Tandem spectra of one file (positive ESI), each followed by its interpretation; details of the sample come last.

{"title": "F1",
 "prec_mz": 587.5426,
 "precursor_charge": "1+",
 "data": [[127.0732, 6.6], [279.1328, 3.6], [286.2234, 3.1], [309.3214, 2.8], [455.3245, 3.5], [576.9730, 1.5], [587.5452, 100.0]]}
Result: Ion formula C36H72N2NaO2+; adduct and structure open. Another ion of the same compound would help confirm this. tR 3.1 min.

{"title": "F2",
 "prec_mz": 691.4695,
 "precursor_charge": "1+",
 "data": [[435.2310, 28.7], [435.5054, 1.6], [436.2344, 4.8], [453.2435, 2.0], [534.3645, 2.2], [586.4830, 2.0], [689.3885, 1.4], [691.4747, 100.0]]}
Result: Ion formula probably C40H65O9+. What was isolated is the M+2 isotope of that ion. tR 3.2 min.

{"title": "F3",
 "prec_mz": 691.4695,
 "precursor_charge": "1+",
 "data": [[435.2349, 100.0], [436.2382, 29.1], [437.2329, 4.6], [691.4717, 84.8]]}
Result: Ion formula probably C40H65O9+. What was isolated is the M+2 isotope of that ion. Confidence 0.52. tR 3.2 min.

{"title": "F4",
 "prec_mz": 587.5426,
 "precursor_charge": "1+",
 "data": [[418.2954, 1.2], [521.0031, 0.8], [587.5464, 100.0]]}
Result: Ion formula C36H72N2NaO2+; adduct and structure open. Another ion of the same compound would help confirm this. tR 3.2 min.

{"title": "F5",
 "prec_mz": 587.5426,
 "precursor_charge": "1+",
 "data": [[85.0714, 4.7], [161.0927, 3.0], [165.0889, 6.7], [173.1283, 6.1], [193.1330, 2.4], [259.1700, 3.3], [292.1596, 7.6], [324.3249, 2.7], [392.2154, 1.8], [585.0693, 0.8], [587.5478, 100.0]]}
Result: Ion formula probably C36H72N2NaO2+. Another ion of the same compound would help confirm this. tR 3.2 min.

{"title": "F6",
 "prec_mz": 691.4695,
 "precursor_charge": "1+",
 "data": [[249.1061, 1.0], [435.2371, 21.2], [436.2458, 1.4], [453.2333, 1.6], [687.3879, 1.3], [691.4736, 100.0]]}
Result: Ion formula probably C40H65O9+. What was isolated is the M+2 isotope of that ion. Confidence 0.53. tR 3.2 min.

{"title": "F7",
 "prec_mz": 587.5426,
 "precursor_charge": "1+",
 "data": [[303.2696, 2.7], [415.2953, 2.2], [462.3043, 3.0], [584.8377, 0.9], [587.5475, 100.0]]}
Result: Ion formula C36H72N2NaO2+; adduct and structure open. Another ion of the same compound would help confirm this. tR 3.2 min.

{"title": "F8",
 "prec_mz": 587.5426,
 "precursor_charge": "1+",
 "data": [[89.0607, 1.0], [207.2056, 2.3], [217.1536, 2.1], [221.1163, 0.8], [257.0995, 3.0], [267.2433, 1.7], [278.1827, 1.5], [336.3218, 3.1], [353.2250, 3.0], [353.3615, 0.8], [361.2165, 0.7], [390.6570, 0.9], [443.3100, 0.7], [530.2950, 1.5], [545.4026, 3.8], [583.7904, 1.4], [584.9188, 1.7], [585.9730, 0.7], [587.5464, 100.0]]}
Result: Ion formula C36H72N2NaO2+; adduct and structure open. Another ion of the same compound would help confirm this. tR 3.2 min.

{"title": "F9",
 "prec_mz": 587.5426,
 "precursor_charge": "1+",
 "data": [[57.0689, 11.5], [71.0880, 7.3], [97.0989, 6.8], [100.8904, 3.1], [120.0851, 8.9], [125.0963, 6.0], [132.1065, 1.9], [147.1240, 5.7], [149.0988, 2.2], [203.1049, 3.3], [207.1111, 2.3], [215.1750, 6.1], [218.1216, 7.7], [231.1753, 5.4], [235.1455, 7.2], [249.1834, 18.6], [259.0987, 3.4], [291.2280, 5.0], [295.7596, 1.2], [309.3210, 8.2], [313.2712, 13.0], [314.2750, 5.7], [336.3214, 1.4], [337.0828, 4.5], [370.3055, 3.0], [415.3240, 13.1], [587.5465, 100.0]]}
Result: Ion formula C36H72N2NaO2+; adduct and structure open. Another ion of the same compound would help confirm this. tR 3.2 min.

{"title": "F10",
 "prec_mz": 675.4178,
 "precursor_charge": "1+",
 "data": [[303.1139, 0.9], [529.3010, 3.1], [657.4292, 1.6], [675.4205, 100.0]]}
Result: Ion formula probably C40H60NaO7+. A better scan would help confirm this. tR 3.3 min.

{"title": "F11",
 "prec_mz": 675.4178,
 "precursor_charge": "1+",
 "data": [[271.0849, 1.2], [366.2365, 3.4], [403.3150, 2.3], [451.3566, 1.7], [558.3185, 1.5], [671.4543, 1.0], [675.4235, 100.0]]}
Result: Ion formula probably C40H60NaO7+. A better scan would help confirm this. Confidence 0.75. tR 3.3 min.

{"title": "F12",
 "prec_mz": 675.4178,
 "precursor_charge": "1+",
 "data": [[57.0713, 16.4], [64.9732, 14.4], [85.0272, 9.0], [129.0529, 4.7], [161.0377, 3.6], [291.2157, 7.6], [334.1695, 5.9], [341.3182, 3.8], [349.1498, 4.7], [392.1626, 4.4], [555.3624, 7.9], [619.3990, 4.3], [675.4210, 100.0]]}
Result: Ion formula probably C40H60NaO7+. A better scan would help confirm this. Confidence 0.73. tR 3.3 min.

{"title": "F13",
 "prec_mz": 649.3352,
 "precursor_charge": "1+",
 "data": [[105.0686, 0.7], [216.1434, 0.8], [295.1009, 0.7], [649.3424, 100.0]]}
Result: Ion formula probably C39H45N4O5+. Confidence 0.53. tR 3.3 min.
Ranked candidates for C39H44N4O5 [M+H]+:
- COC(=O)c1ccc(-c2ccc(-c3noc(C4CCN(CCc5ccccc5)CC4)n3)cc2)cc1C1=CCN(C(=O)OC(C)(C)C)CC1, p=40%
- none of these, p=60%

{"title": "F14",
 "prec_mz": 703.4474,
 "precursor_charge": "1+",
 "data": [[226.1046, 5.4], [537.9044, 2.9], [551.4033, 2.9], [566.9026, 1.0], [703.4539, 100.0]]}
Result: Ion C42H64NaO7+, likely [M+Na]+ of C42H64O7; structure open. A better scan would help confirm this. Confidence 0.76. tR 3.3 min.
Ranked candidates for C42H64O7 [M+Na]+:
- CCCCCCCCCCCCCCCCCC(=O)OCC(O)C1OC(c2ccc(C)c(C)c2)OC2COC(c3ccc(C)c(C)c3)OC21, p=35%
- none of these, p=65%

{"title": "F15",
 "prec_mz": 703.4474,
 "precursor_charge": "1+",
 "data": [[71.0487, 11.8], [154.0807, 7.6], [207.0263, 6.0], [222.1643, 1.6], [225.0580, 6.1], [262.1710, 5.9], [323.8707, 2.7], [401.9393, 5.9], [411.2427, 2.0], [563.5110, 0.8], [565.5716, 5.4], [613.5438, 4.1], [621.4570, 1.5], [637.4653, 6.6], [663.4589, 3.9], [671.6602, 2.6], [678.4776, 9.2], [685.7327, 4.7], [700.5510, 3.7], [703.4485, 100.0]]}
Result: Ion formula probably C42H64NaO7+. A better scan would help confirm this. tR 3.3 min.

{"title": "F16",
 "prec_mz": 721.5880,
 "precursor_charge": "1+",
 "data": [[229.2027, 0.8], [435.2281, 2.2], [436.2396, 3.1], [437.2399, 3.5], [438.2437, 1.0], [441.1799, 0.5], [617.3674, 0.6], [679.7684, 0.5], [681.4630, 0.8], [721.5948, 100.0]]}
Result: Ion formula probably C51H77O2+. A better scan would help confirm this. tR 3.4 min.

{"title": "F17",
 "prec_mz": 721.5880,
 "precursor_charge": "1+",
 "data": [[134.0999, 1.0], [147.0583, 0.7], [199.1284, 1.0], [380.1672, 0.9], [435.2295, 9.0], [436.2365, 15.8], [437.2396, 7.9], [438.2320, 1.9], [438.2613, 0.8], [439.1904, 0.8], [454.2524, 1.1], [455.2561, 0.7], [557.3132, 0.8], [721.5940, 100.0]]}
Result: Ion formula probably C51H77O2+. A better scan would help confirm this. tR 3.4 min.

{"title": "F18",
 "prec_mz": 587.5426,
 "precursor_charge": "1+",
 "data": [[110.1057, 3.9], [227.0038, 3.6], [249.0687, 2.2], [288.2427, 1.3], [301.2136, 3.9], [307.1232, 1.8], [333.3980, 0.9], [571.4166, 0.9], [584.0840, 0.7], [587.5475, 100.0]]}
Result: Ion formula C36H72N2NaO2+; adduct and structure open. Another ion of the same compound would help confirm this. tR 3.4 min.

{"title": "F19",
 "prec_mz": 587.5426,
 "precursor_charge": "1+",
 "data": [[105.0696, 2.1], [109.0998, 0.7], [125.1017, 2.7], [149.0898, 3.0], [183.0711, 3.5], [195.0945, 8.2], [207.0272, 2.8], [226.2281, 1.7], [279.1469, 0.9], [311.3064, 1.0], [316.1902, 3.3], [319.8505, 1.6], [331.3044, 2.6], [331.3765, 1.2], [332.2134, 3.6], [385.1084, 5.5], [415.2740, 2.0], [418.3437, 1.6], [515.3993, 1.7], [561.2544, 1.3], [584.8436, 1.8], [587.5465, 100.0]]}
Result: Ion formula C36H72N2NaO2+; adduct and structure open. Another ion of the same compound would help confirm this. tR 3.4 min.

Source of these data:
Organism: Antarctic bacteria
Mass spectrometer: Agilent QTOF
Study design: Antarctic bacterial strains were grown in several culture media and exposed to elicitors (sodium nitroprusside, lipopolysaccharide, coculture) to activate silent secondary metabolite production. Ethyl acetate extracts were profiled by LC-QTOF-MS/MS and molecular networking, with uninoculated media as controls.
This injection: treatment: sodium nitroprusside (SNP); medium: ISP2
Dataset: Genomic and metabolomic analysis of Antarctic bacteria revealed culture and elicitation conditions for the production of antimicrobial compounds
Tags: Metabolome, Antarctic, Bacteria
Repository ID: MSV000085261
